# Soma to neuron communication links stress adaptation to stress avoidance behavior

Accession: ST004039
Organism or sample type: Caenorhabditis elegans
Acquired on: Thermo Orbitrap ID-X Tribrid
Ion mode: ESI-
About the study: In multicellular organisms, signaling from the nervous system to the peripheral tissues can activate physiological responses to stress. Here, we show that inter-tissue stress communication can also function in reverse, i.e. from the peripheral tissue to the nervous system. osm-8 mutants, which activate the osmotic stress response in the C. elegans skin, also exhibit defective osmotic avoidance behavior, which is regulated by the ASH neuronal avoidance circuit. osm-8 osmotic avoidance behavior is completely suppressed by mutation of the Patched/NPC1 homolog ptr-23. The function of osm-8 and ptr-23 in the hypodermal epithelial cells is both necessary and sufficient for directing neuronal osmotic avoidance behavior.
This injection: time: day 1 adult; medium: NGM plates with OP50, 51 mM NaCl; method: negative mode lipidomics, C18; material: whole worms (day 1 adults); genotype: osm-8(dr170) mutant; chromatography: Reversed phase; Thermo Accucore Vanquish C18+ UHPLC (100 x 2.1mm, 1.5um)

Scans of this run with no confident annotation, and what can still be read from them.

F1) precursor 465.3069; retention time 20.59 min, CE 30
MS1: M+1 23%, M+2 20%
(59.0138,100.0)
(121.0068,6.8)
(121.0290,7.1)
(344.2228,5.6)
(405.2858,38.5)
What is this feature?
Mass differences fit C2H4O2 to 405.2858. Formula candidates: C23H45O9- (68% of fragment height). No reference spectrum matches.

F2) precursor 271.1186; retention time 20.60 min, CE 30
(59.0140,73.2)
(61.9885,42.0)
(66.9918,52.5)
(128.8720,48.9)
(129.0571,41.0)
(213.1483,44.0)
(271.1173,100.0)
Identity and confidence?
Ion formula probably C13H19O6-. This scan alone may not settle the call. The spectrum may be mixed.

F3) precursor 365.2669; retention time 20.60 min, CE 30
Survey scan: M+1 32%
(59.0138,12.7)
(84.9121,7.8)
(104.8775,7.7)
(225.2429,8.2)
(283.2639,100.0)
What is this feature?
Ion formula probably C20H38NaO4-. Another ion of the same compound would help confirm this. Estimated probability 0.82.
Peak formulas, by exact mass: 283.2639: C18H35O2- loss of C2H3NaO2; 59.0138: C2H3O2-

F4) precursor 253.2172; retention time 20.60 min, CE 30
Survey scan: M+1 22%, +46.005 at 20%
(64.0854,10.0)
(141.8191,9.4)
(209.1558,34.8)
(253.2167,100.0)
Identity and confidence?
Ion formula probably C16H29O2-. This scan alone may not settle the call.

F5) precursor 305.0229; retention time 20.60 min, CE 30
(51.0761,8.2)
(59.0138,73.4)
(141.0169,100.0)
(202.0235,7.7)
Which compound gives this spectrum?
Reads as salt cluster ion (C8H12O8Na3-). Estimated probability 0.97. The spectrum may be mixed.

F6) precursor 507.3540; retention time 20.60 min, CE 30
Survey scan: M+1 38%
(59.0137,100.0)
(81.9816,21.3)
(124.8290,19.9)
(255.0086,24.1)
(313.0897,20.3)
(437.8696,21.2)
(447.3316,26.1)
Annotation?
Formula candidates: C26H51O9- (52% of fragment height). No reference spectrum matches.

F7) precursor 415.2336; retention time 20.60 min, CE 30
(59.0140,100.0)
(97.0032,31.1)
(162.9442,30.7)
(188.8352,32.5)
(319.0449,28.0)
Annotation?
Ion formula probably C21H35O8-. This scan alone may not settle the call. Some main peaks are unassigned, so the spectrum may be mixed. The spectrum may be mixed.

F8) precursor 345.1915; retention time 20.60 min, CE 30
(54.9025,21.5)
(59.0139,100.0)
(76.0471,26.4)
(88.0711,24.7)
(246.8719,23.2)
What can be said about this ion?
Ion formula probably C17H29O7-. Estimated probability 0.54. The spectrum may be mixed.
Peak formulas, by exact mass: 59.0139: C2H3O2-
